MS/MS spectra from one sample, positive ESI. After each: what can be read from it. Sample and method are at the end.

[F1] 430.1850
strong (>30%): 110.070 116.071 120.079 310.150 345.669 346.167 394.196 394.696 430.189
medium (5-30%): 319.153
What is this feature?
Small ions: 116.071 C5H10NO2+. No confident formula. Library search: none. Elutes at 4.5 min.

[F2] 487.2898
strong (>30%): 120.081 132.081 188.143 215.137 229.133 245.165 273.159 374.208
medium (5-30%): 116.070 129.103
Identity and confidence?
Ion C26H39N4O5+, likely [M+H]+ of C26H38N4O5; structure open. Confidence 0.72. Elutes at 4.2 min.
Annotated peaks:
  116.070: C5H10NO2+
  120.081: C8H10N+
  129.103: C6H13N2O+
  132.081: C9H10N+
  188.143: C13H18N+
  215.137: C10H19N2O3+
  229.133: C14H17N2O+
  245.165: C15H21N2O+
  273.159: C16H21N2O2+

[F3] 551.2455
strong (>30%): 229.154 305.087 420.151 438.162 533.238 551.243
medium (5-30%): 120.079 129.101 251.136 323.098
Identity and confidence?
Ion C27H36N4NaO7+, likely [M+Na]+ of C27H36N4O7; structure open. This scan alone may not settle the call. Confidence 0.77. Elutes at 4.4 min.
Annotated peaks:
  129.101: C6H13N2O+
  420.151: C21H23N3NaO5+
  533.238: C27H34N4NaO6+ (loss of H2O)
  551.243: C27H36N4NaO7+ (precursor)

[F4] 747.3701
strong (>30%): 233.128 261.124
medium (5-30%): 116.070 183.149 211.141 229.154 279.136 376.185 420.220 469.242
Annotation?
Ion C39H51N6O9+, likely [M+H]+ of C39H50N6O9; structure open. This scan alone may not settle the call. Confidence 0.86. Elutes at 4.3 min.
Annotated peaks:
  116.070: C5H10NO2+
  183.149: C10H19N2O+
  211.141: C6H19N4O4+
  229.154: C11H21N2O3+
  233.128: C13H17N2O2+
  261.124: C14H17N2O3+

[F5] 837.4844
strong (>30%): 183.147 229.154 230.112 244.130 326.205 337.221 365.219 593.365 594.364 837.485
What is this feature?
No confident formula. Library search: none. Elutes at 4.2 min.

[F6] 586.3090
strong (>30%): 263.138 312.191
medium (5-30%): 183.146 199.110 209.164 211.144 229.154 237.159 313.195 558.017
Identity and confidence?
Ion C26H44N5O10+, likely [M+H]+ of C26H43N5O10; structure open. Confidence 0.76. Elutes at 4.2 min.
Annotated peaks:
  209.164: C12H21N2O+
  211.144: C11H19N2O2+
  229.154: C11H21N2O3+
  237.159: C13H21N2O2+

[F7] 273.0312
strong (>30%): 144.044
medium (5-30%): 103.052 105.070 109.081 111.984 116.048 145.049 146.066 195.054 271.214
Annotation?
Tentatively Indolokine A5, O=C(O)c1csc(C(=O)c2c[nH]c3ccccc23)n1 (C13H8N2O3S, [M+H]+). Confidence 0.68. Elutes at 4.6 min.
Candidates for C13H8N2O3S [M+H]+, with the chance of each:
  Indolokine A5, O=C(O)c1csc(C(=O)c2c[nH]c3ccccc23)n1 68%
  not listed 32%
Annotated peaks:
  111.984: C4H2NOS+
  116.048: C8H6N+
  144.044: C9H6NO+
  195.054: C12H7N2O+ (loss of CH2O2S)

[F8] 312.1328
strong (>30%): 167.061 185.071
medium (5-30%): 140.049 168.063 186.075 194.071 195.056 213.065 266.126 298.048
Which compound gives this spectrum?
Tentatively CC(C)C(NC(=O)c1cc2c(cn1)[nH]c1ccccc12)C(=O)O (C17H17N3O3, [M+H]+). Confidence 0.55. Elutes at 4.7 min.
Candidates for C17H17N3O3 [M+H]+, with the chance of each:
  CC(C)C(NC(=O)c1cc2c(cn1)[nH]c1ccccc12)C(=O)O 55%
  CC(C)C(NC(=O)c1nccc2c1[nH]c1ccccc12)C(=O)O (in silico) 5%
  not listed 40%
Annotated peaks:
  140.049: C10H6N+
  167.061: C11H7N2+
  185.071: C11H9N2O+
  194.071: C12H8N3+
  195.056: C12H7N2O+
  213.065: C12H9N2O2+ (loss of C5H9NO)

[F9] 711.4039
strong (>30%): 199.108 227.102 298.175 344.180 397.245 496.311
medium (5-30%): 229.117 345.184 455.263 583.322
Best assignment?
No confident formula. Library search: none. Elutes at 4.3 min.

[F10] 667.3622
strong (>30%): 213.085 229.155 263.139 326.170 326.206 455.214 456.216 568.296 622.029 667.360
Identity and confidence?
Ion C31H51N6O10+, likely [M+H]+ of C31H50N6O10; structure open. This scan alone may not settle the call. Confidence 0.73. Elutes at 4.4 min.
Annotated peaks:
  229.155: C11H21N2O3+
  263.139: C14H19N2O3+
  568.296: C26H42N5O9+ (loss of C5H9NO)
  667.360: C31H51N6O10+ (precursor)

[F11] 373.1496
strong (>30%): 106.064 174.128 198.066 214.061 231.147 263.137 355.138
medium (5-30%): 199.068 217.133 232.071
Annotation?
Best ion formula, uncertain: C18H21N4O5+. Confidence 0.65. Elutes at 4.2 min.
Annotated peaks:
  106.064: C7H8N+
  174.128: C12H16N+
  198.066: C11H8N3O+
  214.061: C11H8N3O2+
  217.133: C13H17N2O+
  232.071: C11H10N3O3+
  355.138: C18H19N4O4+ (loss of H2O)

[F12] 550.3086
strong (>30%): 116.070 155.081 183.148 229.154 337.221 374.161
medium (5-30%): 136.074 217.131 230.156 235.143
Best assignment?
Small ions: 116.070 C5H10NO2+. No confident formula. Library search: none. Elutes at 4.5 min.

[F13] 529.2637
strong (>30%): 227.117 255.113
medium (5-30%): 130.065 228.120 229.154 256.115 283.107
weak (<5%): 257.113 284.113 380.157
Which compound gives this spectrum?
Best ion formula, uncertain: C27H37N4O7+. Another ion of the same compound would help confirm this. Confidence 0.55. Elutes at 4.4 min.
Annotated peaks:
  130.065: C9H8N+
  227.117: C14H15N2O+
  229.154: C11H21N2O3+
  255.113: C15H15N2O2+

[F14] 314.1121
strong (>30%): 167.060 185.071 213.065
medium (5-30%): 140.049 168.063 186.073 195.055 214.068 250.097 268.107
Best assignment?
Tentatively CC(O)C(NC(=O)c1cc2c(cn1)[nH]c1ccccc12)C(=O)O (C16H15N3O4, [M+H]+). Confidence 0.60. Elutes at 4.6 min.
Candidates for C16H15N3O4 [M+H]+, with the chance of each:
  CC(O)C(NC(=O)c1cc2c(cn1)[nH]c1ccccc12)C(=O)O 60%
  CC(O)C(NC(=O)c1nccc2c1[nH]c1ccccc12)C(=O)O (in silico) 4%
  not listed 36%
Annotated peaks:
  140.049: C10H6N+
  167.060: C11H7N2+
  185.071: C11H9N2O+
  195.055: C12H7N2O+
  213.065: C12H9N2O2+
  250.097: C15H12N3O+ (loss of CH2O2 + H2O)
  268.107: C15H14N3O2+ (loss of CH2O2)

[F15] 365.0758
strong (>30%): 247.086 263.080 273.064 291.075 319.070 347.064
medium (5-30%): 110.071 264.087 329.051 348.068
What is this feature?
Best ion formula, uncertain: C19H13N2O6+. Confidence 0.51. Elutes at 4.6 min.
Annotated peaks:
  247.086: C16H11N2O+
  263.080: C16H11N2O2+
  273.064: C17H9N2O2+ (loss of C2H4O4)
  291.075: C17H11N2O3+ (loss of C2H2O3)
  319.070: C18H11N2O4+ (loss of CH2O2)
  347.064: C19H11N2O5+ (loss of H2O)

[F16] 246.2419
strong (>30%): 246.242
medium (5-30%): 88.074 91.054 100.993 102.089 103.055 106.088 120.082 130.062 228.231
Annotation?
Best ion formula, uncertain: C14H32NO2+. Elutes at 4.6 min.

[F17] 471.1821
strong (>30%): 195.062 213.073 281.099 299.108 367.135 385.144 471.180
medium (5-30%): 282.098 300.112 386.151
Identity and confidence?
[M+Na]+ of C20H32O11, probably CC(O)CC(=O)OC(C)CC(=O)OC(C)CC(=O)OC(C)CC(=O)OC(C)CC(=O)O. Class: Carboxylic acids and derivatives. This scan alone may not settle the call. Confidence 0.72. Elutes at 4.6 min.
Candidates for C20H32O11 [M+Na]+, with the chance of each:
  CC(O)CC(=O)OC(C)CC(=O)OC(C)CC(=O)OC(C)CC(=O)OC(C)CC(=O)O 72%
  not listed 28%
Annotated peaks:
  195.062: C8H12NaO4+
  213.073: C8H14NaO5+
  299.108: C12H20NaO7+
  385.144: C16H26NaO9+ (loss of C4H6O2)
  471.180: C20H32NaO11+ (precursor)

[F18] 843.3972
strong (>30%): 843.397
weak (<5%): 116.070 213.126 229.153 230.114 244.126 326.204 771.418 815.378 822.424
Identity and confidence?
Best ion formula, uncertain: C41H56N8NaO10+. Another ion of the same compound would help confirm this. Confidence 0.68. Elutes at 4.5 min.
Annotated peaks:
  815.378: C39H52N8NaO10+ (loss of C2H4)
  843.397: C41H56N8NaO10+ (precursor)

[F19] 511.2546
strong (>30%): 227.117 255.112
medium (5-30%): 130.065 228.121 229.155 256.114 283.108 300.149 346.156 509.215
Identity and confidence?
Ion C27H35N4O6+, likely [M+H]+ of C27H34N4O6; structure open. This scan alone may not settle the call. Confidence 0.85. Elutes at 4.4 min.
Annotated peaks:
  130.065: C9H8N+
  227.117: C14H15N2O+
  229.155: C11H21N2O3+
  283.108: C16H15N2O3+
  300.149: C20H18N3+

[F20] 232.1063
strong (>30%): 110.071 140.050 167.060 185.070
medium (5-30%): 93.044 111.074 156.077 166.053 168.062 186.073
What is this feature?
Candidate ion formulas, none certain: C12H14N3O2+ (74% of fragment height). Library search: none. Elutes at 4.6 min.

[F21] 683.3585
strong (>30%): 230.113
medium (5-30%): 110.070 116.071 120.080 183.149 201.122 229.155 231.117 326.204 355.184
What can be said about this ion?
Small ions: 116.071 C5H10NO2+. No confident formula. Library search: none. Elutes at 4.4 min.

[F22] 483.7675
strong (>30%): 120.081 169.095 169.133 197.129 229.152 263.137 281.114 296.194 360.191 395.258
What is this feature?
No confident formula. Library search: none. Elutes at 4.2 min.

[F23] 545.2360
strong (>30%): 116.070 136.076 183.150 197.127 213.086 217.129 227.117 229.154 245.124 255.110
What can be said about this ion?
Small ions: 116.070 C5H10NO2+. No confident formula. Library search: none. Elutes at 4.7 min.

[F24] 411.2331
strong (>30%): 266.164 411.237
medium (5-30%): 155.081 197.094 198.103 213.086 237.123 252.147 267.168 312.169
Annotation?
Candidate ion formulas, none certain: C17H35N2O9+ (86% of fragment height). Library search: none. Elutes at 4.5 min.

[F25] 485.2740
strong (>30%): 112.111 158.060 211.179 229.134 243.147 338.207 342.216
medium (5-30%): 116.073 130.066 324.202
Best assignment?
Ion C26H37N4O5+, likely [M+H]+ of C26H36N4O5; structure open. Confidence 0.86. Elutes at 4.6 min.
Annotated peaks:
  112.111: C7H14N+
  130.066: C9H8N+
  158.060: C10H8NO+
  211.179: C12H23N2O+
  229.134: C14H17N2O+
  338.207: C17H28N3O4+
  342.216: C20H28N3O2+

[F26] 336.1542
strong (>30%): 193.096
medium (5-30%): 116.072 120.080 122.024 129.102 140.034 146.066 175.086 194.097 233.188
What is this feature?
Best ion formula, uncertain: C16H22N3O5+. Confidence 0.58. Elutes at 4.5 min.
Candidates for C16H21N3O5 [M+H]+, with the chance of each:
  Gly-Tyr-Pro, NCC(=O)NC(Cc1ccc(O)cc1)C(=O)N1CCCC1C(=O)O 28%
  not listed 72%
Annotated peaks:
  116.072: C5H10NO2+
  120.080: C8H10N+
  122.024: C6H4NO2+
  129.102: C6H13N2O+
  140.034: C6H6NO3+
  175.086: C10H11N2O+
  193.096: C10H13N2O2+

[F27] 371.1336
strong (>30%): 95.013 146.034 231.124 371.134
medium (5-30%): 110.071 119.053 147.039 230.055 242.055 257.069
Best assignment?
No confident formula. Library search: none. Elutes at 4.8 min.

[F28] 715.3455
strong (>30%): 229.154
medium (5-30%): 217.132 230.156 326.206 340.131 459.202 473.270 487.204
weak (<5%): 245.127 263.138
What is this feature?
Ion C35H51N6O8S+, likely [M+H]+ of C35H50N6O8S; structure open. Class: Polypeptides. Confidence 0.86. Elutes at 4.5 min.
Annotated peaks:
  217.132: C13H17N2O+
  229.154: C11H21N2O3+

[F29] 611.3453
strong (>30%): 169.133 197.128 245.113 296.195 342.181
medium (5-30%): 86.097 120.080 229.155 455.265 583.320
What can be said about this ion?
Small ions: 86.097 C5H12N+. No confident formula. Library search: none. Elutes at 4.2 min.

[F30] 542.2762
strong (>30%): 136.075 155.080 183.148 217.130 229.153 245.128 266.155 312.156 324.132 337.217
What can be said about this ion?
No confident formula. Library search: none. Elutes at 4.7 min.

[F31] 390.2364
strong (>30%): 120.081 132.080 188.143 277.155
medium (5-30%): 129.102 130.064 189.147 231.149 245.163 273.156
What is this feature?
Best ion formula, uncertain: C21H32N3O4+. Confidence 0.78. Elutes at 4.5 min.
Annotated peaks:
  120.081: C8H10N+
  129.102: C6H13N2O+
  130.064: C9H8N+
  132.080: C9H10N+
  188.143: C13H18N+
  231.149: C14H19N2O+
  277.155: C15H21N2O3+

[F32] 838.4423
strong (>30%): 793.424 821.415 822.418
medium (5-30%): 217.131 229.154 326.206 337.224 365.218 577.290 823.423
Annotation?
Precursor loses NH3 to 821.415, CH3NO to 793.424. No confident formula. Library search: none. Elutes at 4.5 min.

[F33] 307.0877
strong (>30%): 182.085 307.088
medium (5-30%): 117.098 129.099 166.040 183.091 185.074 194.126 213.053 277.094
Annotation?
No confident formula. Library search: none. Elutes at 4.5 min.

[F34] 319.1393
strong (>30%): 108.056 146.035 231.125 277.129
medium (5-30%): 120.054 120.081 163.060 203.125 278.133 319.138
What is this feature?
Ion C15H19N4O4+, likely [M+H]+ of C15H18N4O4; structure open. Confidence 0.80. Elutes at 4.4 min.
Annotated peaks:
  108.056: C5H6N3+
  120.054: C6H6N3+
  120.081: C8H10N+
  146.035: C7H4N3O+
  163.060: C7H7N4O+
  231.125: C12H15N4O+ (loss of C3H4O3)
  277.129: C13H17N4O3+ (loss of C2H2O)
  319.138: C15H19N4O4+ (precursor)

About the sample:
Source given for the study: environmental samples
Mass spectrometer: maXis
Preparation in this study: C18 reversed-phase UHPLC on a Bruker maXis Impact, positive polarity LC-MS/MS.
Study design: Bacteria isolated from several cave sites were profiled by untargeted LC-MS/MS metabolomics. Samples were run on multi-well plates together with blank and wash runs.
Material: bacterial isolate
Setting: cave
Study: Cave Bacteria Metabolic Profiling
